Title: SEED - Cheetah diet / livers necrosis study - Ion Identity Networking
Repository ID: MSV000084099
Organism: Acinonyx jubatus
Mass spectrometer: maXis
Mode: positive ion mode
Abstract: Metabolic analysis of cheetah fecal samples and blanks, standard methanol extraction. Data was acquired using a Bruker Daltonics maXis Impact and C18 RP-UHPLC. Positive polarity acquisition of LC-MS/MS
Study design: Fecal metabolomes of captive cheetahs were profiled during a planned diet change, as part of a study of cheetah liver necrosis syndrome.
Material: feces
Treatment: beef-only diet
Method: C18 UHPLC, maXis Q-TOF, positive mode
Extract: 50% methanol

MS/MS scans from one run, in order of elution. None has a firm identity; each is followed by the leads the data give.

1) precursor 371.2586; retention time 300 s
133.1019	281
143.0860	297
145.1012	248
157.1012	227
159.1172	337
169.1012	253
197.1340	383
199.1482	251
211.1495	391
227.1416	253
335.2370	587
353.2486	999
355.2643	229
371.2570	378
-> C24H35O3+; most likely C24H38O5 as [M+H-2H2O]+. No structure assigned. Class: Steroids and steroid derivatives. Confidence 0.75.
Candidates for C24H38O5 [M+H-2H2O]+, with the chance of each: 0.12 CC(CCC(=O)O)C1CCC2C3C(=CC(O)C12C)C1(C)CCC(O)CC1CC3O; 0.10 CC(CCC(=O)O)C1CCC2C3C(=O)C(O)C4CC(O)CCC4(C)C3CCC12C; 0.03 CC(CCC(=O)O)C1CCC2C3C(O)C=C4CC(O)CCC4(C)C3C(O)CC12C; 0.75 not listed
Annotated peaks: 133.1019: C10H13+; 143.0860: C11H11+; 145.1012: C11H13+; 157.1012: C12H13+; 159.1172: C12H15+; 169.1012: C13H13+; 199.1482: C15H19+; 335.2370: C24H31O+ (loss of 2 H2O); 353.2486: C24H33O2+ (loss of H2O); 371.2570: C24H35O3+ (precursor)

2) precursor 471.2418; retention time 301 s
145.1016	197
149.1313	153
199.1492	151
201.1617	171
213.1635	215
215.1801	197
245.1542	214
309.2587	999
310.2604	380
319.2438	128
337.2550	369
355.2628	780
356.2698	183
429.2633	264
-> C24H39O7S+; most likely C24H38O7S as [M+H]+. No structure assigned.

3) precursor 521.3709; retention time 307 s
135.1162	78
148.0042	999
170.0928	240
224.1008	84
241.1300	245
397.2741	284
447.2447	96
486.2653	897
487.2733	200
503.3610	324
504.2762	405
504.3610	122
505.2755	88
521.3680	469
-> Composition C28H49N4O5+; not identified further. This scan alone may not settle the call.

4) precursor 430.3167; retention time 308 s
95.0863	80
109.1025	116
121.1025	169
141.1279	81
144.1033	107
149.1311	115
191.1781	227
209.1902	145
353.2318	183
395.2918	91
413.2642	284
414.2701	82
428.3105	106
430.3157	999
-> Composition C23H44NO6+; not identified further. This scan alone may not settle the call.

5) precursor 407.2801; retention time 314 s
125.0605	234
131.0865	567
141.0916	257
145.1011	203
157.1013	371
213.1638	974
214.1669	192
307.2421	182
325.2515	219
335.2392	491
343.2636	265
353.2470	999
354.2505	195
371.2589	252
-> C24H39O5+; most likely C24H38O5 as [M+H]+. No structure assigned. Class: Steroids and steroid derivatives. Confidence 0.87.
Candidates for C24H38O5 [M+H]+, with the chance of each: 0.10 CC(CCC(=O)O)C1CCC2C3C(=CC(O)C12C)C1(C)CCC(O)CC1CC3O; 0.06 3alpha,12beta-Dihydroxy-11-oxo-5beta-cholan-24-oic Acid, CC(CCC(=O)O)C1CCC2C3CCC4CC(O)CCC4(C)C3C(=O)C(O)C12C; 0.03 CC(CCC(=O)O)C1CCC2C3C(O)CC4CC(O)CCC4(C)C3C(=O)CC12C; 0.81 not listed
Annotated peaks: 125.0605: C7H9O2+; 131.0865: C10H11+; 141.0916: C8H13O2+; 145.1011: C11H13+; 157.1013: C12H13+; 213.1638: C16H21+; 307.2421: C23H31+; 343.2636: C23H35O2+ (loss of CH2O2 + H2O); 353.2470: C24H33O2+ (loss of 3 H2O); 371.2589: C24H35O3+ (loss of 2 H2O)

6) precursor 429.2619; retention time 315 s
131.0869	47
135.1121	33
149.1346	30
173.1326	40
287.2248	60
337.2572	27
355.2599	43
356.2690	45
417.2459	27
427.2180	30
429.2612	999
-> Tentative composition C24H38NaO5+. This scan alone may not settle the call.

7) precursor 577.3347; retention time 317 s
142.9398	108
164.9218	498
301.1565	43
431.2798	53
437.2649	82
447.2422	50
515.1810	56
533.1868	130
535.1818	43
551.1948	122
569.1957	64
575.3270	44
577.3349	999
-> Composition C30H50NaO9+; not identified further. This ion alone may not settle the call.

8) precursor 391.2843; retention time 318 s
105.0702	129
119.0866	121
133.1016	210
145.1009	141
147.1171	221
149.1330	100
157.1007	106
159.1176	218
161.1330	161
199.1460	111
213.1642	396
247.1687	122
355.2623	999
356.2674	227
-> Composition C24H39O4+; not identified further. Class: Steroids and steroid derivatives. Confidence 1.00.
Annotated peaks: 105.0702: C8H9+; 119.0866: C9H11+; 133.1016: C10H13+; 145.1009: C11H13+; 147.1171: C11H15+; 149.1330: C11H17+; 157.1007: C12H13+; 159.1176: C12H15+; 161.1330: C12H17+; 213.1642: C16H21+; 247.1687: C16H23O2+

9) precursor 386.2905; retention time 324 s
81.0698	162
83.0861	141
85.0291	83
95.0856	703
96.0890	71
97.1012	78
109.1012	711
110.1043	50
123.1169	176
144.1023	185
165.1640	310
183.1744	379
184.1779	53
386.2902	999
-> C21H40NO5+; most likely C21H39NO5 as [M+H]+. No structure assigned. Confidence 0.85.
Annotated peaks: 81.0698: C6H9+; 83.0861: C6H11+; 85.0291: C4H5O2+; 95.0856: C7H11+; 97.1012: C7H13+; 109.1012: C8H13+; 123.1169: C9H15+; 144.1023: C7H14NO2+; 165.1640: C12H21+; 183.1744: C12H23O+; 386.2902: C21H40NO5+ (precursor)

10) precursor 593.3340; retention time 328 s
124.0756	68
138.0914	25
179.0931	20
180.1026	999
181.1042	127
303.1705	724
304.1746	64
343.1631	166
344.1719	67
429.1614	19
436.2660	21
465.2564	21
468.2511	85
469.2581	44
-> [M+H]+ of C33H44N4O6; best candidate, uncertain: Urobilinogen, CCC1=C(C)C(Cc2[nH]c(Cc3[nH]c(CC4NC(=O)C(C)=C4CC)c(C)c3CCC(=O)O)c(CCC(=O)O)c2C)NC1=O. Class: Tetrapyrroles and derivatives. Confidence 0.69.
Candidates for C33H44N4O6 [M+H]+, with the chance of each: 0.69 Urobilinogen, CCC1=C(C)C(Cc2[nH]c(Cc3[nH]c(CC4NC(=O)C(C)=C4CC)c(C)c3CCC(=O)O)c(CCC(=O)O)c2C)NC1=O; 0.06 CCC1=C(C)C(Cc2[nH]c(Cc3[nH]c(CC4NC(=O)C(CC)=C4C)c(C)c3CCC(=O)O)c(CCC(=O)O)c2C)NC1=O; 0.25 not listed
Annotated peaks: 124.0756: C7H10NO+; 180.1026: C10H14NO2+; 303.1705: C17H23N2O3+; 469.2581: C28H37O6+

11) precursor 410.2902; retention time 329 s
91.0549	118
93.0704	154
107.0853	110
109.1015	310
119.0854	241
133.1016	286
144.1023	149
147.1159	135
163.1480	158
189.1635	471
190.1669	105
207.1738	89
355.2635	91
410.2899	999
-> C23H40NO5+; most likely C23H39NO5 as [M+H]+. No structure assigned. Confidence 0.79.
Annotated peaks: 91.0549: C7H7+; 93.0704: C7H9+; 107.0853: C8H11+; 109.1015: C8H13+; 119.0854: C9H11+; 133.1016: C10H13+; 144.1023: C7H14NO2+; 163.1480: C12H19+; 189.1635: C14H21+; 207.1738: C14H23O+; 410.2899: C23H40NO5+ (precursor)

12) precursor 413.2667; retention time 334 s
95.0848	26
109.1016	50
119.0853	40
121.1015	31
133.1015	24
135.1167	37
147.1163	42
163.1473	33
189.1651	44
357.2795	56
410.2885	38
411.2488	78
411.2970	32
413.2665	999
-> C24H38NaO4+; most likely C24H38O4 as [M+Na]+. No structure assigned. Confidence 0.76.
Annotated peaks: 95.0848: C7H11+; 109.1016: C8H13+; 119.0853: C9H11+; 121.1015: C9H13+; 133.1015: C10H13+; 135.1167: C10H15+; 147.1163: C11H15+; 163.1473: C12H19+; 413.2665: C24H38NaO4+ (precursor)

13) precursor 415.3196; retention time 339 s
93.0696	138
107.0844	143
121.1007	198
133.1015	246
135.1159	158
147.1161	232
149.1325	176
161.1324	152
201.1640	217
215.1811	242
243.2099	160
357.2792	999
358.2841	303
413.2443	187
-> [M+H-2H2O]+ of C27H46O5; a weak lead is CC(CCC(=O)OCCCO)C1CCC2C3CCC4CC(O)CCC4(C)C3CC(O)C12C or something close to it. Class: Steroids and steroid derivatives. Confidence 0.61.
Candidates, with the chance of each: 0.31 CC(CCC(=O)OCCCO)C1CCC2C3CCC4CC(O)CCC4(C)C3CC(O)C12C as [M+H-2H2O]+; 0.14 CC(CCC(=O)OCCCO)C1CCC2C3C(O)CC4CC(O)CCC4(C)C3CCC12C as [M+H-2H2O]+; 0.07 C=CCOC(=O)CCC(C)C1CCC2C3CCC4CC(O)CCC4(C)C3CC(O)C12C as [M+H-H2O]+; 0.03 COCCOC(=O)CCC(C)C1CCC2C3CCC4CC(O)CCC4(C)C3CC(O)C12C as [M+H-2H2O]+; 0.45 not listed
Annotated peaks: 93.0696: C7H9+; 121.1007: C9H13+; 133.1015: C10H13+; 147.1161: C11H15+; 149.1325: C11H17+; 161.1324: C12H17+; 201.1640: C15H21+; 357.2792: C24H37O2+ (loss of C3H6O)

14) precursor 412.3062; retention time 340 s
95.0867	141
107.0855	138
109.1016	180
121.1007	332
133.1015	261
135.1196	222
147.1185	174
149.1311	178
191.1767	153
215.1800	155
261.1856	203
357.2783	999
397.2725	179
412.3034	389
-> Tentative composition C23H42NO5+. This scan alone may not settle the call.

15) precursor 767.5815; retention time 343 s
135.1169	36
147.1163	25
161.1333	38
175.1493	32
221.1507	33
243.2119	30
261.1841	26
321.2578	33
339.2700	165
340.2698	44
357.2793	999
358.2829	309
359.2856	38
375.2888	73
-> [M+H]+ of C48H78O7; a weak lead is CC(CCC(=O)OC1CCC2(C)C(CCC3C2CC(O)C2(C)C(C(C)CCC(=O)O)CCC32)C1)C1CCC2C3CCC4CC(O)CCC4(C)C3CC(O)C12C or something close to it. Class: Steroids and steroid derivatives. Confidence 0.52.
Candidates for C48H78O7 [M+H]+, with the chance of each: 0.12 CC(CCC(=O)OC1CCC2(C)C(C1)CC(O)C1C2CCC2(C)C(C(C)CCC(=O)O)CCC12)C1CCC2C3C(O)CC4CC(O)CCC4(C)C3CCC12C; 0.08 CC(CCC(=O)OC1CCC2(C)C(CCC3C2CC(O)C2(C)C(C(C)CCC(=O)O)CCC32)C1)C1CCC2C3CCC4CC(O)CCC4(C)C3CC(O)C12C; 0.03 CC(CCC(=O)O)C1CCC2C3C(O)CC4CC(OC(=O)CCC(C)C5CCC6C7CCC8CC(O)CCC8(C)C7CC(O)C56C)CCC4(C)C3CCC12C; 0.03 CC(CCC(=O)OC1CCC2(C)C(C1)CC(O)C1C2CCC2(C)C(C(C)CCC(=O)O)CCC12)C1CCC2C3CC(O)C4CC(O)CCC4(C)C3CCC12C; 0.03 CC(CCC(=O)OC1CC2CC(O)CCC2(C)C2CCC3(C)C(C(C)CCC(=O)O)CCC3C12)C1CCC2C3C(O)CC4CC(O)CCC4(C)C3CCC12C; 0.71 not listed
Annotated peaks: 357.2793: C24H37O2+; 375.2888: C24H39O3+

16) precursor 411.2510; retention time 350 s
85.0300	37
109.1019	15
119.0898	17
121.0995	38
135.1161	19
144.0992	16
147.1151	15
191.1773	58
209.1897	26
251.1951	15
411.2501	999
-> Tentative composition C24H36NaO4+. Confidence 0.85.
Candidates for C24H36O4 [M+Na]+, with the chance of each: 0.28 3,12-Diketocholanic acid, CC(CCC(=O)O)C1CCC2C3CCC4CC(=O)CCC4(C)C3CC(=O)C12C; 0.11 3,6-Diketocholanic acid, CC(CCC(=O)O)C1CCC2C3CC(=O)C4CC(=O)CCC4(C)C3CCC12C; 0.10 3,7-Diketocholanic acid, CC(CCC(=O)O)C1CCC2C3C(=O)CC4CC(=O)CCC4(C)C3CCC12C; 0.05 7,12-Dioxo-5beta-cholan-24-oic acid, CC(CCC(=O)O)C1CCC2C3C(=O)CC4CCCCC4(C)C3CC(=O)C12C; 0.46 not listed
Annotated peaks: 109.1019: C8H13+; 135.1161: C10H15+; 209.1897: C14H25O+; 411.2501: C24H36NaO4+ (precursor)

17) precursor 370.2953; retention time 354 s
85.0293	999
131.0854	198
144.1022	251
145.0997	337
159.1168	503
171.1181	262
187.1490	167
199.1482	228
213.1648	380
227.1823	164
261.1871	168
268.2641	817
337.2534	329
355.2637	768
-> Tentatively the lipid CAR 14:1 (C21H40NO4, [M]+). This scan alone may not settle the call. Confidence 0.56.
Annotated peaks: 85.0293: C4H5O2+; 131.0854: C10H11+; 144.1022: C7H14NO2+; 159.1168: C12H15+; 187.1490: C14H19+; 199.1482: C15H19+; 268.2641: C17H34NO+

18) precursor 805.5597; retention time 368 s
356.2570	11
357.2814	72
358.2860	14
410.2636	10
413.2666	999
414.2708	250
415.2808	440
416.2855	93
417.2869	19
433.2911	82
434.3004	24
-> [M+Na]+ of C48H78O8; a weak lead is CC(CCC(=O)O)C1CCC2C3C(O)CC4CC(OC(=O)CCC(C)C5CCC6C7C(O)CC8CC(O)CCC8(C)C7CC(O)C56C)CCC4(C)C3CCC12C or something close to it. This ion alone may not settle the call. Confidence 0.51.
Annotated peaks: 413.2666: C24H38NaO4+

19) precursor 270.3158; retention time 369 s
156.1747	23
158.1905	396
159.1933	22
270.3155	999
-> Likely Dimethyldioctylammonium, CCCCCCCC[N+](C)(C)CCCCCCCC (C18H40N, [M]+). Class: Organonitrogen compounds. Confidence 0.83.
Candidates for C18H40N [M]+, with the chance of each: 0.83 Dimethyldioctylammonium, CCCCCCCC[N+](C)(C)CCCCCCCC; 0.17 not listed
Annotated peaks: 156.1747: C10H22N+; 158.1905: C10H24N+; 270.3155: C18H40N+ (precursor)

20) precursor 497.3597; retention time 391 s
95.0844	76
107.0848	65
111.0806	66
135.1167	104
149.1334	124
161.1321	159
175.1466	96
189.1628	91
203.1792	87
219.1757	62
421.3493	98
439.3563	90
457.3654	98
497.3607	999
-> Tentative composition C30H50NaO4+. Confidence 0.57.
Annotated peaks: 107.0848: C8H11+; 111.0806: C7H11O+; 135.1167: C10H15+; 149.1334: C11H17+; 161.1321: C12H17+; 203.1792: C15H23+; 497.3607: C30H50NaO4+ (precursor)

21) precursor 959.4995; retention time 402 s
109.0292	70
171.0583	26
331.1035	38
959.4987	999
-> Tentative composition C49H76NaO17+. This scan alone may not settle the call. Confidence 0.84.
Annotated peaks: 109.0292: C6H5O2+; 331.1035: C14H19O9+; 959.4987: C49H76NaO17+ (precursor)

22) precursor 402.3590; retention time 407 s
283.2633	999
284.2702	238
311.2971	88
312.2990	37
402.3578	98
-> Tentative composition C23H48NO4+. This scan alone may not settle the call. Confidence 0.89.
Annotated peaks: 283.2633: C18H35O2+; 402.3578: C23H48NO4+ (precursor)

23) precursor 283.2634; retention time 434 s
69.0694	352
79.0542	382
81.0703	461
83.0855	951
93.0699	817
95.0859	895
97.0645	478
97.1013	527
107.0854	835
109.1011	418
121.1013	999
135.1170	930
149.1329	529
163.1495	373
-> C18H35O2+; most likely C18H34O2 as [M+H]+. No structure assigned. Class: Fatty Acyls. Confidence 0.86.
Annotated peaks: 69.0694: C5H9+; 79.0542: C6H7+; 81.0703: C6H9+; 83.0855: C6H11+; 93.0699: C7H9+; 95.0859: C7H11+; 97.0645: C6H9O+; 97.1013: C7H13+; 107.0854: C8H11+; 109.1011: C8H13+; 121.1013: C9H13+; 135.1170: C10H15+; 149.1329: C11H17+

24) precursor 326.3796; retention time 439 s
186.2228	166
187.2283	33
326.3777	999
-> Tentative composition C22H48N+. This scan alone may not settle the call.

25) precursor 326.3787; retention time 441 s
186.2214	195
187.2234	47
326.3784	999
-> [M]+ of C22H48N: Didecyl-dimethylammonium, CCCCCCCCCC[N+](C)(C)CCCCCCCCCC, or an isomer much like it. Confidence 0.96.
Candidates for C22H48N [M]+, with the chance of each: 0.96 Didecyl-dimethylammonium, CCCCCCCCCC[N+](C)(C)CCCCCCCCCC; 0.04 not listed
Annotated peaks: 186.2214: C12H28N+; 326.3784: C22H48N+ (precursor)

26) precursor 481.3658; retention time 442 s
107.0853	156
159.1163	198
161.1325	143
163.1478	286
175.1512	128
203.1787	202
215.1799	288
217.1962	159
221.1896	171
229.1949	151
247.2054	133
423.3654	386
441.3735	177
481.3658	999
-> C30H50NaO3+; most likely C30H50O3 as [M+Na]+. No structure assigned. Confidence 0.85.
Annotated peaks: 107.0853: C8H11+; 159.1163: C12H15+; 161.1325: C12H17+; 163.1478: C12H19+; 203.1787: C15H23+; 215.1799: C16H23+; 217.1962: C16H25+; 221.1896: C15H25O+; 229.1949: C17H25+; 247.2054: C17H27O+; 441.3735: C30H49O2+ (loss of HNaO); 481.3658: C30H50NaO3+ (precursor)

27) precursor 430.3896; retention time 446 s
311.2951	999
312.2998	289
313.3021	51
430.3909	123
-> [M]+ of C25H52NO4; a weak lead is bis(2-hydroxyethyl)-methyl-(2-octadecanoyloxyethyl)azanium, CCCCCCCCCCCCCCCCCC(=O)OCC[N+](C)(CCO)CCO or something close to it. Confidence 0.62.
Candidates, with the chance of each: 0.62 bis(2-hydroxyethyl)-methyl-(2-octadecanoyloxyethyl)azanium, CCCCCCCCCCCCCCCCCC(=O)OCC[N+](C)(CCO)CCO as [M]+; 0.04 2-(2-prop-2-enoxyethoxy)ethyl octadecanoate, C=CCOCCOCCOC(=O)CCCCCCCCCCCCCCCCC as [M+NH4]+; 0.03 2-[2-[2-(methylamino)ethoxy]ethoxy]ethyl octadecanoate, CCCCCCCCCCCCCCCCCC(=O)OCCOCCOCCNC as [M+H]+; 0.31 not listed
Annotated peaks: 311.2951: C20H39O2+; 430.3909: C25H52NO4+ (precursor)

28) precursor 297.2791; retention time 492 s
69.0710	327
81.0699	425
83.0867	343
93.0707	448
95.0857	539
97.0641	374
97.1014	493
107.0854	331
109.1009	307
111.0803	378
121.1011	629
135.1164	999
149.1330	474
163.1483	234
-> C19H37O2+; most likely C19H36O2 as [M+H]+. No structure assigned. Class: Fatty Acyls. Confidence 0.81.
Annotated peaks: 81.0699: C6H9+; 93.0707: C7H9+; 95.0857: C7H11+; 97.0641: C6H9O+; 97.1014: C7H13+; 107.0854: C8H11+; 109.1009: C8H13+; 111.0803: C7H11O+; 121.1011: C9H13+; 135.1164: C10H15+; 149.1330: C11H17+; 163.1483: C12H19+

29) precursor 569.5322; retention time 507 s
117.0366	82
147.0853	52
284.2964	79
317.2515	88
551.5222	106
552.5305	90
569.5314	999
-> Likely inorganic or metal-containing ion. This scan alone may not settle the call. Confidence 0.78.
